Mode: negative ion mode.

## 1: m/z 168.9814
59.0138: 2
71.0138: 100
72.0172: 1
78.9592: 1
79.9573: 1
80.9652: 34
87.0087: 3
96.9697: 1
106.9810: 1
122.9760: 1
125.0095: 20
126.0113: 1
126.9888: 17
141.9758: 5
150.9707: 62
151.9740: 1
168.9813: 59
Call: Likely 3-sulfolactic acid, O=C(O)C(O)CS(=O)(=O)O (C3H6O6S, [M-H]-). Confidence 0.76. CE 27.5.
Chance of each structure for C3H6O6S [M-H]-: 3-sulfolactic acid, O=C(O)C(O)CS(=O)(=O)O, p=76%; something else, p=24%
Assigned peaks: m/z 71.0138 C3H3O2- (H2O4S lost); m/z 80.9652 HO3S- (C3H4O3 lost); m/z 125.0095 C2H5O6- (CS lost); m/z 150.9707 C3H3O5S- (H2O lost); m/z 168.9813 C3H5O6S- precursor

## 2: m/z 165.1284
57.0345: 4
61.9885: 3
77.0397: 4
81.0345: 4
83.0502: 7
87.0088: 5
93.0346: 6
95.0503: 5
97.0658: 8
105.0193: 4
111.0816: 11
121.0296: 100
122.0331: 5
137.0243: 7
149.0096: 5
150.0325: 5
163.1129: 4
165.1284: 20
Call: Likely formula C11H18O ([M-H]-, ion C11H17O-). Some main peaks are unassigned, so the spectrum may be mixed. CE 27.5.

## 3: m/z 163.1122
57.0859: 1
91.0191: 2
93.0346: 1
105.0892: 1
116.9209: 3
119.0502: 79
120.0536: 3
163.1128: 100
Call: Likely formula C11H16O ([M-H]-, ion C11H15O-). Confidence 0.90. CE 27.5.
Assigned peaks: m/z 119.0502 C8H7O- (C3H8 lost); m/z 163.1128 C11H15O- precursor

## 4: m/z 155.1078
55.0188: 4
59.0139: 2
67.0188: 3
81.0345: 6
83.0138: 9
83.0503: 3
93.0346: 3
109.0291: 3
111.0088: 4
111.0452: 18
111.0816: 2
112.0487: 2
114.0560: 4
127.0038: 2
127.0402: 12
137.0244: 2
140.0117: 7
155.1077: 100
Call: Likely formula C9H16O2 ([M-H]-, ion C9H15O2-). Confidence 0.71. CE 27.5.
Assigned peaks: m/z 55.0188 C3H3O- (C6H12O lost); m/z 59.0139 C2H3O2- (C7H12 lost); m/z 67.0188 C4H3O- (C5H12O lost); m/z 81.0345 C5H5O- (C4H10O lost); m/z 83.0138 C4H3O2- (C5H12 lost); m/z 83.0503 C5H7O- (C4H8O lost); m/z 93.0346 C6H5O- (C3H10O lost); m/z 111.0452 C6H7O2- (C3H8 lost); m/z 111.0816 C7H11O- (C2H4O lost); m/z 155.1077 C9H15O2- precursor

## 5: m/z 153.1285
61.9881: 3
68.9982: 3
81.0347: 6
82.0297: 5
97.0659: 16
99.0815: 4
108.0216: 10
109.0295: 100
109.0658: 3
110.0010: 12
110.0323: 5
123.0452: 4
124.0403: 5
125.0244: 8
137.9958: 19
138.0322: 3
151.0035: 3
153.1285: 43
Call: Likely formula C10H18O ([M-H]-, ion C10H17O-). Some main peaks are unassigned, so the spectrum may be mixed. CE 27.5.

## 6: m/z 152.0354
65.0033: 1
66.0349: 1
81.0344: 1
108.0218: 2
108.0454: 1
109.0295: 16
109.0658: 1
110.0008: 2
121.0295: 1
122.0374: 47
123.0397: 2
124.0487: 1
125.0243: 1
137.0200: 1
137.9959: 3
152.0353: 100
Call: Composition C7H6NO3-; not identified further. CE 27.5.

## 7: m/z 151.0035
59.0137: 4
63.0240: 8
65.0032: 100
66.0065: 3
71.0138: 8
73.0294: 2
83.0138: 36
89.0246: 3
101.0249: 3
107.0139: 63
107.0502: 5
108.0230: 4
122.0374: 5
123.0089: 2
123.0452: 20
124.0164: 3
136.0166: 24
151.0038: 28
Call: Likely formula C7H4O4 ([M-H]-, ion C7H3O4-). Confidence 0.87. CE 27.5.
Assigned peaks: m/z 63.0240 C5H3- (C2O4 lost); m/z 65.0032 C4HO- (C3H2O3 lost); m/z 151.0038 C7H3O4- precursor

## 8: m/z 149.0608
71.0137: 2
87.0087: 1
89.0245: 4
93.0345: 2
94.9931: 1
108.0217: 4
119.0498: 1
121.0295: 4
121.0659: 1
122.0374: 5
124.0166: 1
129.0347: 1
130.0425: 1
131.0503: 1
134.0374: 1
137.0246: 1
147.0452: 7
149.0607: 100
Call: Composition C9H9O2-; not identified further. Class: Phenols. Confidence 1.00. CE 27.5.
Assigned peaks: m/z 71.0137 C3H3O2- (C6H6 lost); m/z 93.0345 C6H5O- (C3H4O lost); m/z 108.0217 C6H4O2-•; m/z 119.0498 C8H7O- (CH2O lost); m/z 121.0295 C7H5O2- (C2H4 lost); m/z 121.0659 C8H9O- (CO lost); m/z 122.0374 C7H6O2-•; m/z 130.0425 C9H6O-•; m/z 131.0503 C9H7O- (H2O lost); m/z 134.0374 C8H6O2-•; m/z 149.0607 C9H9O2- precursor

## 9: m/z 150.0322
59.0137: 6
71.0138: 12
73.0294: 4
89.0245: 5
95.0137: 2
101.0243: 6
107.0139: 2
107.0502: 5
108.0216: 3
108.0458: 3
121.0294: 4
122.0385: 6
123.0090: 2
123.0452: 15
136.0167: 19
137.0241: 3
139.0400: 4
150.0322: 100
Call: Precursor loses CO to 122.0385, C2H2O to 108.0216. By mass alone: 95.0137 C5H3O2-, 73.0294 C3H5O2-, 71.0138 C3H3O2-, 59.0137 C2H3O2-. CE 27.5.

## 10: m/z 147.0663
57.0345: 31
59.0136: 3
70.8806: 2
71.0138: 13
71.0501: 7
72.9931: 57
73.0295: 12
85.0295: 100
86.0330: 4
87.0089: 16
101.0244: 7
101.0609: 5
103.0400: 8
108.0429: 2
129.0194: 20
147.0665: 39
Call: Tentative composition C6H11O4-. The call may need more than this one scan. Confidence 0.84. CE 27.5.
Assigned peaks: m/z 57.0345 C3H5O- (C3H6O3 lost); m/z 71.0138 C3H3O2- (C3H8O2 lost); m/z 71.0501 C4H7O- (C2H4O3 lost); m/z 72.9931 C2HO3- (C4H10O lost); m/z 73.0295 C3H5O2- (C3H6O2 lost); m/z 85.0295 C4H5O2- (C2H6O2 lost); m/z 87.0089 C3H3O3- (C3H8O lost); m/z 101.0244 C4H5O3- (C2H6O lost); m/z 101.0609 C5H9O2- (CH2O2 lost); m/z 103.0400 C4H7O3- (C2H4O lost); m/z 147.0665 C6H11O4- precursor

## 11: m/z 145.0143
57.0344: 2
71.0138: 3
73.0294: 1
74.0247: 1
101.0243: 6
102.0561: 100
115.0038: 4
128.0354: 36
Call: Composition C5H5O5-; not identified further. Some main peaks are unassigned, so the spectrum may be mixed. CE 27.5.

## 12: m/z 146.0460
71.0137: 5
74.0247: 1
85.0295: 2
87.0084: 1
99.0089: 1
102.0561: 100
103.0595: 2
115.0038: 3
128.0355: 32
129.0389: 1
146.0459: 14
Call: Likely glutamic acid, NC(CCC(=O)O)C(=O)O (C5H9NO4, [M-H]-). Class: Carboxylic acids and derivatives. Confidence 0.86. CE 27.5.
Chance of each structure for C5H9NO4 [M-H]-: glutamic acid, NC(CCC(=O)O)C(=O)O, p=86%; something else, p=14%
Assigned peaks: m/z 71.0137 C3H3O2- (C2H5NO2 lost); m/z 102.0561 C4H8NO2- (CO2 lost); m/z 128.0355 C5H6NO3- (H2O lost); m/z 146.0459 C5H8NO4- precursor

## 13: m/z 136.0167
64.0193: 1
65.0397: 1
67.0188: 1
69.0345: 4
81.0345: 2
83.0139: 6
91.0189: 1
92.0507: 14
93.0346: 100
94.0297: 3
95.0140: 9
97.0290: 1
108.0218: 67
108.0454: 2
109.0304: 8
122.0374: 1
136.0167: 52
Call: Precursor loses CO to 108.0218. By mass alone: 95.0140 C5H3O2-, 83.0139 C4H3O2-. CE 27.5.

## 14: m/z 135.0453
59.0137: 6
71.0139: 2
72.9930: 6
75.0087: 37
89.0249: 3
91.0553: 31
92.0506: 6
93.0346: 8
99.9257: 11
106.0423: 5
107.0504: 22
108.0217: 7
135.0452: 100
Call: Composition C8H7O2-; not identified further. Confidence 0.99. CE 27.5.
Assigned peaks: m/z 59.0137 C2H3O2- (C6H4 lost); m/z 71.0139 C3H3O2- (C5H4 lost); m/z 91.0553 C7H7- (CO2 lost); m/z 93.0346 C6H5O- (C2H2O lost); m/z 106.0423 C7H6O-•; m/z 107.0504 C7H7O- (CO lost); m/z 108.0217 C6H4O2-•; m/z 135.0452 C8H7O2- precursor

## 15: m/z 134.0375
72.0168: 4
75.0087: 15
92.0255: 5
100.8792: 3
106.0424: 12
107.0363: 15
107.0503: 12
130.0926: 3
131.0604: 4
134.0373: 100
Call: Precursor loses CO to 106.0424. By mass alone: 92.0255 C4H2N3-. CE 27.5.

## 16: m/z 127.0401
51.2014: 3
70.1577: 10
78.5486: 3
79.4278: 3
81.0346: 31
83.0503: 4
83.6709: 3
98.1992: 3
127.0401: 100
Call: Composition C6H7O3-; not identified further. Confidence 1.00. CE 27.5.
Assigned peaks: m/z 81.0346 C5H5O- (CH2O2 lost); m/z 83.0503 C5H7O- (CO2 lost); m/z 127.0401 C6H7O3- precursor

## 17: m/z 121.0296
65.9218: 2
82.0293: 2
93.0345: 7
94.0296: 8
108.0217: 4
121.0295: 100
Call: Likely formula C7H6O2 ([M-H]-, ion C7H5O2-). Confidence 0.98. CE 27.5.
Chance of each structure for C7H6O2 [M-H]-: 2-Hydroxybenzaldehyde, O=Cc1ccccc1O, p=40%; 3-Hydroxybenzaldehyde, O=Cc1cccc(O)c1, p=9%; something else, p=51%
Assigned peaks: m/z 93.0345 C6H5O- (CO lost); m/z 108.0217 C6H4O2-•; m/z 121.0295 C7H5O2- precursor

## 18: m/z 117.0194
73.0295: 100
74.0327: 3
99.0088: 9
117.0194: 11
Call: Likely Succinic acid, O=C(O)CCC(=O)O (C4H6O4, [M-H]-). Confidence 0.73. CE 27.5.
Chance of each structure for C4H6O4 [M-H]-: Succinic acid, O=C(O)CCC(=O)O, p=73%; something else, p=27%
Assigned peaks: m/z 73.0295 C3H5O2- (CO2 lost); m/z 99.0088 C4H3O3- (H2O lost); m/z 117.0194 C4H5O4- precursor

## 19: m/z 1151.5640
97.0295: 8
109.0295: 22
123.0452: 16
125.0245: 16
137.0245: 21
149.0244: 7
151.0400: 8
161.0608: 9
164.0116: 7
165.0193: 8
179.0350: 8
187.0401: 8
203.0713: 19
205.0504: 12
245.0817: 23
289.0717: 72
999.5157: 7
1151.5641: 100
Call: By mass alone: 125.0245 C6H5O3-, 123.0452 C7H7O2-, 109.0295 C6H5O2-, 97.0295 C5H5O2-. CE 27.5.

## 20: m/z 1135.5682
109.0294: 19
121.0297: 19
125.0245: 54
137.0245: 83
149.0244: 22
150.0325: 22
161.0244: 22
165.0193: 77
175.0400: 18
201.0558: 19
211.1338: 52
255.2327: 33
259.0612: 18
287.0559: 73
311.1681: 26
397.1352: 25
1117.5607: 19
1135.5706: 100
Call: Precursor loses H2O to 1117.5607. By mass alone: 125.0245 C6H5O3-, 109.0294 C6H5O2-. CE 27.5.

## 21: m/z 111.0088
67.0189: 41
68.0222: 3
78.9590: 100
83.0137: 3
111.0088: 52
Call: Likely formula C5H4O3 ([M-H]-, ion C5H3O3-). Some main peaks are unassigned, so the spectrum may be mixed. CE 27.5.

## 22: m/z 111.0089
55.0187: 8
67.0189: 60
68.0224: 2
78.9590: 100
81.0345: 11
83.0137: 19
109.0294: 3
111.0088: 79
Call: Likely formula C5H4O3 ([M-H]-, ion C5H3O3-). CE 27.5.

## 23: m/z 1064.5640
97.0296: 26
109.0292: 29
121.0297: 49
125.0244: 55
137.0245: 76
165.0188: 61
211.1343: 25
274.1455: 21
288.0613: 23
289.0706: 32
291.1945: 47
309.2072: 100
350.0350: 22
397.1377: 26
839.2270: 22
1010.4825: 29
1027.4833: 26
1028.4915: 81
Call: By mass alone: 125.0244 C6H5O3-, 109.0292 C6H5O2-, 97.0296 C5H5O2-. CE 27.5.

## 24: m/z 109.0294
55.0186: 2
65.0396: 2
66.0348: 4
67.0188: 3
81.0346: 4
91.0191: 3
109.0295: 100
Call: Tentatively Catechol, Oc1ccccc1O (C6H6O2, [M-H]-). Confidence 0.54. CE 27.5.
Chance of each structure for C6H6O2 [M-H]-: Catechol, Oc1ccccc1O, p=54%; Hydroquinone, Oc1ccc(O)cc1, p=22%; 2-hydroxy-3-methylcyclopenta-2,4-dien-1-one, CC1=C(O)C(=O)C=C1, p=7%; something else, p=17%
Assigned peaks: m/z 55.0186 C3H3O- (C3H2O lost); m/z 65.0396 C5H5- (CO2 lost); m/z 67.0188 C4H3O- (C2H2O lost); m/z 81.0346 C5H5O- (CO lost); m/z 109.0295 C6H5O2- precursor

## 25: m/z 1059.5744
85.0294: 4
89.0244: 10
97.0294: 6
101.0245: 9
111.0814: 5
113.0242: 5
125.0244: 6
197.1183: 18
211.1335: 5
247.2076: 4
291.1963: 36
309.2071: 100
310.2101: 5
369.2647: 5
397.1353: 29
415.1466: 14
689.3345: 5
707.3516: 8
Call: By mass alone: 125.0244 C6H5O3-, 101.0245 C4H5O3-, 97.0294 C5H5O2-, 89.0244 C3H5O3-. CE 27.5.

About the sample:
Study organism: Saraca dives
MS platform: Q Exactive
Study: Reference metabolome of Saraca dives, several tissues, redundant spectra removed
